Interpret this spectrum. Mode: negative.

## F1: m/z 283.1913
peaks = [(59.0136, 45, "C2H3O2-"), (83.0498, 45, "C5H7O-"), (97.0658, 44, "C6H9O- loss of C10H18O3"), (99.0454, 30, "C5H7O2- loss of C11H20O2"), (201.0244, 38), (283.1954, 100)]
Annotation: Tentative composition C16H27O4-. The spectrum may be mixed. tR 7.5 min. Collision energy 30.

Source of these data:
Sample origin: Caenorhabditis elegans
Instrument: Thermo Orbitrap ID-X Tribrid
Genotype: osm-8(dr170) mutant
Time: day 1 adult
Material: whole worms (day 1 adults)
Method: negative mode lipidomics, C18
Medium: NGM plates with OP50, 51 mM NaCl
Sample metadata: sample source: C.Elegans tissue
Study: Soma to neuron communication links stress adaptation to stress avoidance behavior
